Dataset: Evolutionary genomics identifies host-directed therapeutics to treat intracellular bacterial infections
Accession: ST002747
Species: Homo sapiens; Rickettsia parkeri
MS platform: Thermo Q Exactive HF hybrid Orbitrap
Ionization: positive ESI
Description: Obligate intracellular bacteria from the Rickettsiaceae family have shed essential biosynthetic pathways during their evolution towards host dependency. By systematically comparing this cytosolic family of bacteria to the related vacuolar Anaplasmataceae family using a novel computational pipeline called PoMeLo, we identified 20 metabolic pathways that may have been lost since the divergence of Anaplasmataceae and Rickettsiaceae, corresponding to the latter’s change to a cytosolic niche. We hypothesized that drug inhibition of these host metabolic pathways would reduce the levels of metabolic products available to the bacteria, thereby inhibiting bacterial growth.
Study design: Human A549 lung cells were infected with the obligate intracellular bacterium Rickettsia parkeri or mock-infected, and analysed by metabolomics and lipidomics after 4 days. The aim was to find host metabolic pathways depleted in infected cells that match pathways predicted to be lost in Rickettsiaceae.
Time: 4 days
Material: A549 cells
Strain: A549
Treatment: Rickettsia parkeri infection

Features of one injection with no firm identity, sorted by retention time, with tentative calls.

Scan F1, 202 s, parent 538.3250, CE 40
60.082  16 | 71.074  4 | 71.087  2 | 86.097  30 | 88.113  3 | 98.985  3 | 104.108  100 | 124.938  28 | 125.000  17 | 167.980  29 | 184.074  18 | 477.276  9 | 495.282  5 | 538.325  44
By mass alone: 104.108 C5H14NO+, 86.097 C5H12N+, 60.082 C3H10N+. Commonly read as 104.108 (choline), though other structures fit. Ranked ion formulas (unconfirmed): C27H50NNaO6P+ (score 0.30, explains 75%). The spectrum may be mixed.

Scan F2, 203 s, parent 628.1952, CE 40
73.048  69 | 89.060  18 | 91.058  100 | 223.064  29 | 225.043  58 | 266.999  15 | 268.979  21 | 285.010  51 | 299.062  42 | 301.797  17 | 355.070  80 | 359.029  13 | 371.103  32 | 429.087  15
Reads as siloxane background ion.

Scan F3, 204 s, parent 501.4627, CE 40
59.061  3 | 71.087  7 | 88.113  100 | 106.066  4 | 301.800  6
Ranked ion formulas (unconfirmed): C29H61N2O4+ (score 0.79, explains 77%). Assuming C29H61N2O4+: peaks explained: 106.066 C7H8N+, 88.113 C5H14N+, 71.087 C5H11+.

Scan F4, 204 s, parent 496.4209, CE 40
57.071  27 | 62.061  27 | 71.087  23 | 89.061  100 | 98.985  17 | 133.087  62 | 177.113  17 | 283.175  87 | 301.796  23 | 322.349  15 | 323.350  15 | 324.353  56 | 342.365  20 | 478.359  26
Best ion formula, uncertain: C26H58NO7+. The spectrum may be mixed.

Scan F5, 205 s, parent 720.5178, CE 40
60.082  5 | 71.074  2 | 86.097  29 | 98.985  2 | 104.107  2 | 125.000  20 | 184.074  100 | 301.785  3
Tentatively the lipid PC 30:1;O (C38H75NO9P, [M]+).
Annotated peaks: 60.082 C3H10N+; 86.097 C5H12N+; 125.000 C2H6O4P+; 184.074 C5H15NO4P+

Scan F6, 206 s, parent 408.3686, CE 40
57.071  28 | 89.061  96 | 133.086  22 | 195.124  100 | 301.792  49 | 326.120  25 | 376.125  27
Ion C22H50NO5+, likely [M+NH4]+ of C22H46O5; structure open.
Candidates for C22H46O5 [M+NH4]+, with the chance of each: 2-[2-[2-(2-tetradecoxyethoxy)ethoxy]ethoxy]ethanol, CCCCCCCCCCCCCCOCCOCCOCCOCCO: 29%; CCCCCCCCCCCCC(C)OCCOCCOCCOCCO (in silico): 3%; none of these: 68%
Annotated peaks: 57.071 C4H9+; 195.124 C8H19O5+

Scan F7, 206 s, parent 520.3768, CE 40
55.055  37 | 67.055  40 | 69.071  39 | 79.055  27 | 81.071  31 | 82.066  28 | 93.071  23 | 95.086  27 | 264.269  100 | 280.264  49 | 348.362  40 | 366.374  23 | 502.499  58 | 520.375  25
By mass alone: 95.086 C7H11+, 82.066 C5H8N+, 81.071 C6H9+, 79.055 C6H7+, 69.071 C5H9+. The spectrum may be mixed.

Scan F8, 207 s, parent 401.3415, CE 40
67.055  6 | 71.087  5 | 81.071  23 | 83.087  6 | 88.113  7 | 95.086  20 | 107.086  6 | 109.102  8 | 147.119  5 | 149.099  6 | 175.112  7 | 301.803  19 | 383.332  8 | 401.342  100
Tentatively 7-Oxocholesterol, CC(C)CCCC(C)C1CCC2C3C(=O)C=C4CC(O)CCC4(C)C3CCC12C or a related isomer (C27H44O2, [M+H]+).
Annotated peaks: 67.055 C5H7+; 71.087 C5H11+; 81.071 C6H9+; 83.087 C6H11+; 95.086 C7H11+; 107.086 C8H11+; 109.102 C8H13+; 147.119 C11H15+; 175.112 C12H15O+; 401.342 C27H45O2+ (precursor)

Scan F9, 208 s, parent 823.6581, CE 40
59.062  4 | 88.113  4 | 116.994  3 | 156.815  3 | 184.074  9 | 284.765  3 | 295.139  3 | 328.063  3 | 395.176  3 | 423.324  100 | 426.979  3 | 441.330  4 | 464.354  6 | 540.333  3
Ion formula C54H88NaO4+; adduct and structure open. This ion alone may not settle the call.

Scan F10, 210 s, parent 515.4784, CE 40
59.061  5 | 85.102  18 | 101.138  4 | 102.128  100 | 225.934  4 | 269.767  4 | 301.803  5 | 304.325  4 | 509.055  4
By mass alone: 102.128 C6H16N+, 85.102 C6H13+. Ranked ion formulas (unconfirmed): C30H63N2O4+ (score 0.22, explains 49%).

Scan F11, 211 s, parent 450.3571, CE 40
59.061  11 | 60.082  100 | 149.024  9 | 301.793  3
Ranked ion formulas (unconfirmed): C27H48NO4+ (score 0.69, explains 53%). Assuming C27H48NO4+: main product ions: 149.024 C8H5O3+, 60.082 C3H10N+.

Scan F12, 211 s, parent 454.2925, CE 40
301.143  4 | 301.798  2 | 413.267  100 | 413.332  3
Best ion formula, uncertain: C26H41NNaO4+. This ion alone may not settle the call.

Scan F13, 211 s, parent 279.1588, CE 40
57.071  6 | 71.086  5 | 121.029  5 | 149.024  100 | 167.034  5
[M+H]+ of C16H22O4; best candidate, uncertain: MEHP, CCCCC(CC)COC(=O)c1ccccc1C(=O)O. Class: Benzene and substituted derivatives.
Candidates for C16H22O4 [M+H]+, with the chance of each: MEHP, CCCCC(CC)COC(=O)c1ccccc1C(=O)O: 66%; Octyl hydrogen phthalate, CCCCCCCCOC(=O)c1ccccc1C(=O)O: 4%; none of these: 30%
Annotated peaks: 57.071 C4H9+; 71.086 C5H11+; 121.029 C7H5O2+; 149.024 C8H5O3+; 167.034 C8H7O4+

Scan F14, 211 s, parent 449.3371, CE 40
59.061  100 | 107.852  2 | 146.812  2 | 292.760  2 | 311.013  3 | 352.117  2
Best ion formula, uncertain: C26H45N2O4+. A better scan would help confirm this.
Candidates for C26H41NO4 [M+NH4]+, with the chance of each: CC(CCC(=O)NCC(=O)O)C1CCC2C3CC=C4CC(O)CCC4(C)C3CCC12C: 12%; none of these: 88%
Annotated peaks: 59.061 C2H7N2+

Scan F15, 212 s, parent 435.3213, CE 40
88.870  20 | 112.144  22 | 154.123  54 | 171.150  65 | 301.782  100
Best ion formula, uncertain: C25H43N2O4+. A better scan would help confirm this. Much of the strong signal is not assigned to this ion.

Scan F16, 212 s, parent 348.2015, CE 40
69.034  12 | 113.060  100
Tentatively Tetraethylene glycol dimethacrylate, C=C(C)C(=O)OCCOCCOCCOCCOC(=O)C(=C)C or a related isomer (C16H26O7, [M+NH4]+).
Candidates for C16H26O7 [M+NH4]+, with the chance of each: Tetraethylene glycol dimethacrylate, C=C(C)C(=O)OCCOCCOCCOCCOC(=O)C(=C)C: 33%; C=C(C)C(=O)OCCOCC(OCC)OCCOC(=O)C(=C)C: 4%; none of these: 63%
Annotated peaks: 69.034 C4H5O+; 113.060 C6H9O2+

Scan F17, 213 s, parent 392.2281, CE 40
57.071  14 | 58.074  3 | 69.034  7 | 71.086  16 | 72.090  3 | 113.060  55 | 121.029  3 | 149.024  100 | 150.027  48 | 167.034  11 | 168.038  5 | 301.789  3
Likely C=C(C)C(=O)OCCOCCOCCOCCOCCOC(=O)C(=C)C (C18H30O8, [M+NH4]+). The spectrum may be mixed.
Candidates for C18H30O8 [M+NH4]+, with the chance of each: C=C(C)C(=O)OCCOCCOCCOCCOCCOC(=O)C(=C)C: 71%; none of these: 29%
Annotated peaks: 57.071 C4H9+; 69.034 C4H5O+ (piece *C(=O)C(=C)C); 71.086 C5H11+; 113.060 C6H9O2+ (piece *CCOC(=O)C(=C)C); 149.024 C8H5O3+; 167.034 C8H7O4+

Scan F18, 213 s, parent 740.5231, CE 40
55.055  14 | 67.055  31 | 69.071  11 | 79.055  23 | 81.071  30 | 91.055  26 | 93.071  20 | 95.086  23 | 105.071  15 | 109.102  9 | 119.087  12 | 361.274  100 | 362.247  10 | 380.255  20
Ion formula C41H75NO8P+; adduct and structure open. Class: Glycerophospholipids.
Annotated peaks: 55.055 C4H7+; 67.055 C5H7+; 69.071 C5H9+; 79.055 C6H7+; 81.071 C6H9+; 91.055 C7H7+; 93.071 C7H9+; 95.086 C7H11+; 105.071 C8H9+; 109.102 C8H13+; 119.087 C9H11+; 362.247 C18H37NO4P+

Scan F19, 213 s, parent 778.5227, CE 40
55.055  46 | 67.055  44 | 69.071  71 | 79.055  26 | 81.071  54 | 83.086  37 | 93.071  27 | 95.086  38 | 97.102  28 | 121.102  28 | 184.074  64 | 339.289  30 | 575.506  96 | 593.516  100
Best ion formula, uncertain: C40H77NO11P+.
Annotated peaks: 55.055 C4H7+; 67.055 C5H7+; 69.071 C5H9+; 79.055 C6H7+; 81.071 C6H9+; 83.086 C6H11+; 93.071 C7H9+; 95.086 C7H11+; 97.102 C7H13+; 121.102 C9H13+; 184.074 C5H15NO4P+; 575.506 C37H67O4+

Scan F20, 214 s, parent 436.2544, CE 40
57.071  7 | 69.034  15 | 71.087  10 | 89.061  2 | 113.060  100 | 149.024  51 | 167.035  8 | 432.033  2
[M+NH4]+ of C20H34O9; best candidate, uncertain: C=C(C)C(=O)OCCOCCOCCOCCOCCOCCOC(=O)C(=C)C. The spectrum may be mixed.
Candidates for C20H34O9 [M+NH4]+, with the chance of each: C=C(C)C(=O)OCCOCCOCCOCCOCCOCCOC(=O)C(=C)C: 56%; none of these: 44%
Annotated peaks: 57.071 C4H9+; 69.034 C4H5O+; 71.087 C5H11+; 113.060 C6H9O2+; 149.024 C8H5O3+; 167.035 C8H7O4+

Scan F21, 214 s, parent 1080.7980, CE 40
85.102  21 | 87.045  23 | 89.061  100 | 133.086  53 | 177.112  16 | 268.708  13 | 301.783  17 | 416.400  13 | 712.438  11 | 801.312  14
Ion C54H114NO19+, likely [M+NH4]+ of C54H110O19; structure open.
Candidates for C54H110O19 [M+NH4]+, with the chance of each: CCCCCCCCCCCCCCCCCCOCCOCCOCCOCCOCCOCCOCCOCCOCCOCCOCCOCCOCCOCCOCCOCCOCCOCCO: 48%; none of these: 52%
Annotated peaks: 85.102 C6H13+; 87.045 C4H7O2+; 89.061 C4H9O2+; 133.086 C6H13O3+; 177.112 C8H17O4+

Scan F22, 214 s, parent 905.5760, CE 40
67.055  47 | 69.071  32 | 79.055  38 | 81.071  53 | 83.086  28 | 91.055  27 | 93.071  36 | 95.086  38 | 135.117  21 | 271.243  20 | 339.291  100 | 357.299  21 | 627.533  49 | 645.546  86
By mass alone: 135.117 C10H15+, 95.086 C7H11+, 93.071 C7H9+, 91.055 C7H7+, 83.086 C6H11+, 81.071 C6H9+. Commonly read as 91.055 (benzyl or tropylium), though other structures fit.

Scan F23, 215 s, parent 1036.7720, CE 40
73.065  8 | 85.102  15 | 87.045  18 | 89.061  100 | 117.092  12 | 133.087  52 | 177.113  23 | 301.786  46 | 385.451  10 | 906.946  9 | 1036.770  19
Ion C52H110NO18+, likely [M+NH4]+ of C52H106O18; structure open.
Candidates for C52H106O18 [M+NH4]+, with the chance of each: CCCCCCCCCCCCCCCCCCOCCOCCOCCOCCOCCOCCOCCOCCOCCOCCOCCOCCOCCOCCOCCOCCOCCO: 48%; none of these: 52%
Annotated peaks: 73.065 C4H9O+; 85.102 C6H13+; 87.045 C4H7O2+; 89.061 C4H9O2+; 117.092 C6H13O2+; 133.087 C6H13O3+; 177.113 C8H17O4+; 1036.770 C52H110NO18+ (precursor)

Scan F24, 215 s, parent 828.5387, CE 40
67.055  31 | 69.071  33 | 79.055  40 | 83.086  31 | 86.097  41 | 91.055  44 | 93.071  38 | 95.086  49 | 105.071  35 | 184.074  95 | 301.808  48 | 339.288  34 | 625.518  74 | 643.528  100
By mass alone: 105.071 C8H9+, 95.086 C7H11+, 93.071 C7H9+, 91.055 C7H7+, 86.097 C5H12N+, 83.086 C6H11+, 79.055 C6H7+, 69.071 C5H9+. Commonly read as 91.055 (benzyl or tropylium), though other structures fit.

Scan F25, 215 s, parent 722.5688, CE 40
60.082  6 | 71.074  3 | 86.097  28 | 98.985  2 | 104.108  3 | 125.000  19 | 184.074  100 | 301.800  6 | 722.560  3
Ranked ion formulas (unconfirmed): C39H81NO8P+ (score 0.68, explains 78%). Top candidate: [M+H]+ of C39H80NO8P. Assuming C39H81NO8P+: main product ions: 184.074 C5H15NO4P+, 125.000 C2H6O4P+, 86.097 C5H12N+, 60.082 C3H10N+.

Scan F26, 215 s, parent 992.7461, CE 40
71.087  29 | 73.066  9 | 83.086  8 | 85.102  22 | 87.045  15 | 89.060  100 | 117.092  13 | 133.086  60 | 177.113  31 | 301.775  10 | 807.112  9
Tentatively CCCCCCCCCCCCCCCCCCOCCOCCOCCOCCOCCOCCOCCOCCOCCOCCOCCOCCOCCOCCOCCOCCO or a related isomer (C50H102O17, [M+NH4]+).
Candidates for C50H102O17 [M+NH4]+, with the chance of each: CCCCCCCCCCCCCCCCCCOCCOCCOCCOCCOCCOCCOCCOCCOCCOCCOCCOCCOCCOCCOCCOCCO: 50%; CC(C)CCCCCCCCCCCCCCCOCCOCCOCCOCCOCCOCCOCCOCCOCCOCCOCCOCCOCCOCCOCCOCCO: 4%; none of these: 46%
Annotated peaks: 71.087 C5H11+; 73.066 C4H9O+; 83.086 C6H11+; 85.102 C6H13+; 87.045 C4H7O2+; 89.060 C4H9O2+; 117.092 C6H13O2+; 133.086 C6H13O3+; 177.113 C8H17O4+

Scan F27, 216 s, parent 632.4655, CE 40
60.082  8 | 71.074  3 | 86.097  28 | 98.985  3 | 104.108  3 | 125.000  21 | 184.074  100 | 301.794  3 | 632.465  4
Tentatively the lipid LPC 26:2 (C34H66NO7P, [M+H]+).
Annotated peaks: 60.082 C3H10N+; 86.097 C5H12N+; 125.000 C2H6O4P+; 184.074 C5H15NO4P+; 632.465 C34H67NO7P+ (precursor)

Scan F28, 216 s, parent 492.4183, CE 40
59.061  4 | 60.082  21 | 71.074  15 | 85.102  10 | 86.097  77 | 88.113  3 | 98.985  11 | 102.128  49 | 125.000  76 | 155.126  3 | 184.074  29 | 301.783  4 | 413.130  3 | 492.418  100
Ion formula C27H59NO4P+; adduct and structure open.
Candidates, with the chance of each: 2-[docosoxy(hydroxy)phosphoryl]oxyethyl-trimethylazanium, CCCCCCCCCCCCCCCCCCCCCCOP(=O)(O)OCC[N+](C)(C)C as [M]+: 30%; CC(C)CCCC(C)CCCC(C)CCCC(C)CCCCOP(=O)([O-])OCC[N+](C)(C)C as [M+H]+ (in silico): 3%; CCCCCCC(C)CCCCCCCCCCCCCCOP(=O)([O-])OCC[N+](C)(C)C as [M+H]+ (in silico): 3%; none of these: 64%
Annotated peaks: 60.082 C3H10N+; 85.102 C6H13+; 86.097 C5H12N+; 88.113 C5H14N+; 98.985 H4O4P+; 102.128 C6H16N+; 125.000 C2H6O4P+; 184.074 C5H15NO4P+; 492.418 C27H59NO4P+ (precursor)

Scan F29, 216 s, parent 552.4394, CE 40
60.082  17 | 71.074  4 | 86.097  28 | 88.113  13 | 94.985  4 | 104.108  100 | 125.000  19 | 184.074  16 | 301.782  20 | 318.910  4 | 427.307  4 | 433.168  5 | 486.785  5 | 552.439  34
Tentatively the lipid LPC O-21:0 (C29H62NO6P, [M+H]+).
Annotated peaks: 60.082 C3H10N+; 86.097 C5H12N+; 88.113 C5H14N+; 104.108 C5H14NO+; 125.000 C2H6O4P+; 184.074 C5H15NO4P+; 552.439 C29H63NO6P+ (precursor)
